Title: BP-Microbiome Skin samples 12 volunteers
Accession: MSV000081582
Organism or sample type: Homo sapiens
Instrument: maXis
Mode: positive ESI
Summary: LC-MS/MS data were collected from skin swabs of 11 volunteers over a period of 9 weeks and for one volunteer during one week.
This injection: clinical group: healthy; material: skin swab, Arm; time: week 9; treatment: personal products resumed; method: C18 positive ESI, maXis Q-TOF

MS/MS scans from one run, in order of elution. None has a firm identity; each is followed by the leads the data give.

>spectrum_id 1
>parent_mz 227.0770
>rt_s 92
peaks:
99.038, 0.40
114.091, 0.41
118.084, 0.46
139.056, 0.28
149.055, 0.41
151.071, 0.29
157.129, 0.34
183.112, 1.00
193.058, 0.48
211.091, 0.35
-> Best ion formula, uncertain: C11H12N2NaO2+. Another ion of the same compound would help confirm this. Some main peaks are unassigned, so the spectrum may be mixed.

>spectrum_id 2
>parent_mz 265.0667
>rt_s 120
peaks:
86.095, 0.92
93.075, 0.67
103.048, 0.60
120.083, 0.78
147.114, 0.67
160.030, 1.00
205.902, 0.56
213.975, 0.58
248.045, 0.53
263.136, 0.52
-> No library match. No formula scored well. By mass alone: 86.095 C5H12N+.

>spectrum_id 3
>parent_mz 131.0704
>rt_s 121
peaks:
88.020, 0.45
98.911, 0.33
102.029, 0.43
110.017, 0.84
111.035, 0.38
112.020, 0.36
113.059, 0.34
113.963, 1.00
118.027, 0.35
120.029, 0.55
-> Best ion formula, uncertain: C6H11O3+. Some main peaks are unassigned, so the spectrum may be mixed.

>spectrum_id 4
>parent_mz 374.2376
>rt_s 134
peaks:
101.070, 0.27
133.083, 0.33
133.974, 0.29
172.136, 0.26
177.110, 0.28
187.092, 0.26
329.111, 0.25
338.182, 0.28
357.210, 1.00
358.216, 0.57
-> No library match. No formula scored well. Precursor loses NH3 to 357.210. By mass alone: 101.070 C4H9N2O+.

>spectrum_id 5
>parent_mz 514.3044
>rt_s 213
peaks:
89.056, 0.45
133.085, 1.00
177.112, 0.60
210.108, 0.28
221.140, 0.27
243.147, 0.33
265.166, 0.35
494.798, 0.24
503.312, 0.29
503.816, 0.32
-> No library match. No formula scored well.

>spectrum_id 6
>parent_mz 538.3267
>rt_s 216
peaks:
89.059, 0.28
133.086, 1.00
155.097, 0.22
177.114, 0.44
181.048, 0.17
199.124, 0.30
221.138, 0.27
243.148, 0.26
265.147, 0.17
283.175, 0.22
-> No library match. No formula scored well. By mass alone: 89.059 C4H9O2+.

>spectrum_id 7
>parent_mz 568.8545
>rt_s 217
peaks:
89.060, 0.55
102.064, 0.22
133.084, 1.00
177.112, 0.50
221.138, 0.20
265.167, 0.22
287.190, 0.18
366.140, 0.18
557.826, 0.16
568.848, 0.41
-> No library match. No formula scored well. By mass alone: 89.060 C4H9O2+.

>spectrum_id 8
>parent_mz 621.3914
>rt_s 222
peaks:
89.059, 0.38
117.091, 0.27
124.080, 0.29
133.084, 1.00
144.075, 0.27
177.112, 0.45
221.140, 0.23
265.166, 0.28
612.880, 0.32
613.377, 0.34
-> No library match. No formula scored well. By mass alone: 144.075 C5H10N3O2+, 89.059 C4H9O2+.

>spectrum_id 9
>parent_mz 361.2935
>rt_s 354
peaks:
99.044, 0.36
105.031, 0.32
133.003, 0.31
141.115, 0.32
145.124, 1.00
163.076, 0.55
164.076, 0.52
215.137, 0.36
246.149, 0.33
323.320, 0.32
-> Best ion formula, uncertain: C20H41O5+. Another ion of the same compound would help confirm this. Some main peaks are unassigned, so the spectrum may be mixed.

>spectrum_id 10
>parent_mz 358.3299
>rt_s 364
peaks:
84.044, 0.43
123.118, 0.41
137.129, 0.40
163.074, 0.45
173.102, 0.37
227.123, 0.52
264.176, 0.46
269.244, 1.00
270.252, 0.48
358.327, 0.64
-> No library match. No formula scored well. By mass alone: 123.118 C9H15+.

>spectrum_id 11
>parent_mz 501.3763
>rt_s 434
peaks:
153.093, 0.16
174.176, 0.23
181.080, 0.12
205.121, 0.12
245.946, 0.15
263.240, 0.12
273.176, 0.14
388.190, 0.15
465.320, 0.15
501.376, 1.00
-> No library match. No formula scored well.

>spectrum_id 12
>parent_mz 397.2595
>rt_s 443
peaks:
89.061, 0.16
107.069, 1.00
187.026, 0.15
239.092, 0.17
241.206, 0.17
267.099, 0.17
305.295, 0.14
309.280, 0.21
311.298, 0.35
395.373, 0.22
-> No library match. No formula scored well. By mass alone: 107.069 C4H11O3+, 89.061 C4H9O2+.

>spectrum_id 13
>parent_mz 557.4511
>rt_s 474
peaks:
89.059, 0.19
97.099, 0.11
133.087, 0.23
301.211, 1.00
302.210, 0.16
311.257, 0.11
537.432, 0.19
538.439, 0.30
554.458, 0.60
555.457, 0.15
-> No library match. No formula scored well. By mass alone: 89.059 C4H9O2+.

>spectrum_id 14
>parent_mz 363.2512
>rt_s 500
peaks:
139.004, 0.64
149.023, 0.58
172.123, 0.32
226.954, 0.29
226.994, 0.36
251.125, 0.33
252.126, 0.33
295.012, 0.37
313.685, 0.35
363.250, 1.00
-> Best ion formula, uncertain: C22H35O4+. A better scan would help confirm this. Some main peaks are unassigned, so the spectrum may be mixed.

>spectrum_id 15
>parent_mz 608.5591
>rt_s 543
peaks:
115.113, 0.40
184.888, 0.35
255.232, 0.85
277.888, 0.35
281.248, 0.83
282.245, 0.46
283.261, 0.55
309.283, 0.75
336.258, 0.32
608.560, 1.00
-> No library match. No formula scored well. By mass alone: 115.113 C7H15O+.

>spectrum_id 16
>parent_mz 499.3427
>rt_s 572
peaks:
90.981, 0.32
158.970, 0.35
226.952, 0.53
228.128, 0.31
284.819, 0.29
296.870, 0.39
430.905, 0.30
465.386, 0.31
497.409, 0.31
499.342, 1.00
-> Best ion formula, uncertain: C29H48NaO5+. Another ion of the same compound would help confirm this. Some main peaks are unassigned, so the spectrum may be mixed.
